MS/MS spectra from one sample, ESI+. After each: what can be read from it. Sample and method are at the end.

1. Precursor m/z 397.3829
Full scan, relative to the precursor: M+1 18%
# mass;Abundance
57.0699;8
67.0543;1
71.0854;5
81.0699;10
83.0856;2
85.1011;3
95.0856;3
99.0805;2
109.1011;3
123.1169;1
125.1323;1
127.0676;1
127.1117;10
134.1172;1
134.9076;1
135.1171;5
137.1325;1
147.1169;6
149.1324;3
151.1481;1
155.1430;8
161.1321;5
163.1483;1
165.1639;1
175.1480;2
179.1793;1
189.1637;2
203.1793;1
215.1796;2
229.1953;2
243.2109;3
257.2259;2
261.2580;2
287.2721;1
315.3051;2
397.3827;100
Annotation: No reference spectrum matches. Formula: undetermined. Retention time: 12.3 min. CE 23.

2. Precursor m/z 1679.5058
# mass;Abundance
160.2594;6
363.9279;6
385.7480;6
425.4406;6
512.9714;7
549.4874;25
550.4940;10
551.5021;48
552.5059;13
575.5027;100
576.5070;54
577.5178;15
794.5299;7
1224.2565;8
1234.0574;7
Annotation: Ion formula C106H200NO12+; adduct and structure open. Another ion of the same compound would help confirm this. Some main peaks are unassigned, so the spectrum may be mixed. Retention time: 11.9 min. CE 23.

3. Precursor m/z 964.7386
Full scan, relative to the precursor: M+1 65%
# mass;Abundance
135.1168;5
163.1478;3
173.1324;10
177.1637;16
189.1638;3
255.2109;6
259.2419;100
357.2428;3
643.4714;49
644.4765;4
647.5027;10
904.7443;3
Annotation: Tentative composition C63H98NO6+. Estimated probability 0.51. Retention time: 11.9 min. CE 23.

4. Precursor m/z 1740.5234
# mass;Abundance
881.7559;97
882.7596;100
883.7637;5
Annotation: Ion formula C110H204NaO12+; adduct and structure open. Another ion of the same compound would help confirm this. Some main peaks are unassigned, so the spectrum may be mixed. Retention time: 12.3 min. CE 23.

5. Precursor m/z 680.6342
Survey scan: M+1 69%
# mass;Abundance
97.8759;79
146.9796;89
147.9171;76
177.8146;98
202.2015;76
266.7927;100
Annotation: Likely inorganic or metal-containing ion. Estimated probability 0.65. Retention time: 12.1 min. CE 23.

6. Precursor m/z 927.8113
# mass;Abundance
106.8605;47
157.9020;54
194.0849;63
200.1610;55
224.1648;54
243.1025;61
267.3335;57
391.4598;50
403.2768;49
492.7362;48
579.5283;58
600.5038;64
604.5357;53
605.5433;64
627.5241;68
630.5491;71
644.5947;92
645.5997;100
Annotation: Ion formula C58H107N2O6+; adduct and structure open. Another ion of the same compound would help confirm this. Retention time: 12.1 min. CE 23.

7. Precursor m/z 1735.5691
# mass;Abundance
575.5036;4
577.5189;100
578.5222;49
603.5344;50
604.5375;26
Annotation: Ion formula C110H208NO12+; adduct and structure open. Another ion of the same compound would help confirm this. Some main peaks are unassigned, so the spectrum may be mixed. Retention time: 12.3 min. CE 23.

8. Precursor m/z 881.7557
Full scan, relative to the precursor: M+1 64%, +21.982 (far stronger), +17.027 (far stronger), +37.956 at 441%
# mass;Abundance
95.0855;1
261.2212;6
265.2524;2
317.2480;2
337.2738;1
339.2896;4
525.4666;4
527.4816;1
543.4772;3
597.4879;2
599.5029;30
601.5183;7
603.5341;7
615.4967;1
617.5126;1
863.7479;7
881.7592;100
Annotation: Tentative composition C55H102NaO6+. Retention time: 11.9 min. CE 23.

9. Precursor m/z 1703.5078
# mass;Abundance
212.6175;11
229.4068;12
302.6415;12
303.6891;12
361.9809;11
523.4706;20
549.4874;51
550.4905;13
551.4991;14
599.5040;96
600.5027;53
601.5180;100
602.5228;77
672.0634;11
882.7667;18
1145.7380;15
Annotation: Tentative composition C108H200NO12+. Another ion of the same compound would help confirm this. Some main peaks are unassigned, so the spectrum may be mixed. Retention time: 11.8 min. CE 23.

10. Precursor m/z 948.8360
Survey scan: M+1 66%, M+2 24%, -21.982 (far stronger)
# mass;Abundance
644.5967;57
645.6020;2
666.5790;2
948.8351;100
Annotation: Tentative composition C60H111NNaO5+. Another ion of the same compound would help confirm this. Estimated probability 0.70. Retention time: 11.9 min. CE 23.

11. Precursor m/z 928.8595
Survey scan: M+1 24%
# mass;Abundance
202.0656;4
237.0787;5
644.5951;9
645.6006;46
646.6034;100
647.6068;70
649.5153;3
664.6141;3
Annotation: Tentative composition C60H112NO5+. What was isolated is the M+2 isotope of that ion. Retention time: 11.9 min. CE 23.

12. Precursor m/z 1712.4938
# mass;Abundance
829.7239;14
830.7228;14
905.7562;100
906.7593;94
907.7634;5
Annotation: Tentative composition C108H200NaO12+. Another ion of the same compound would help confirm this. Some main peaks are unassigned, so the spectrum may be mixed. Retention time: 12.2 min. CE 23.

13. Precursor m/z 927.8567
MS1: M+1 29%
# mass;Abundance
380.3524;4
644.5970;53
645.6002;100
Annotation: Tentative composition C60H112NO5+. What was isolated is the M+1 isotope of that ion. Retention time: 11.8 min. CE 23.

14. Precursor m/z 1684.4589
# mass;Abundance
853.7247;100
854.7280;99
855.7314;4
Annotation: Tentative composition C106H196NaO12+. Another ion of the same compound would help confirm this. Some main peaks are unassigned, so the spectrum may be mixed. Retention time: 11.9 min. CE 23.

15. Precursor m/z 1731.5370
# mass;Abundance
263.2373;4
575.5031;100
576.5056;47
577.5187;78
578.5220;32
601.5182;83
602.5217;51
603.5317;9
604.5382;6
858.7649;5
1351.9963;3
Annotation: Ion formula C110H204NO12+; adduct and structure open. Another ion of the same compound would help confirm this. Some main peaks are unassigned, so the spectrum may be mixed. Retention time: 12.0 min. CE 23.

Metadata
Source: Homo sapiens
Mass spectrometer: Thermo Orbitrap Exploris 240
This injection: treatment: HCMV infection (TB40/E-GFP); material: cultured fibroblast cells; strain: HFF-hTERT fibroblasts; time: 72 hours post infection; chromatography: Reversed phase; Phenomenex Kinetex C18 (100 x 2.1mm,2.6um)
Study: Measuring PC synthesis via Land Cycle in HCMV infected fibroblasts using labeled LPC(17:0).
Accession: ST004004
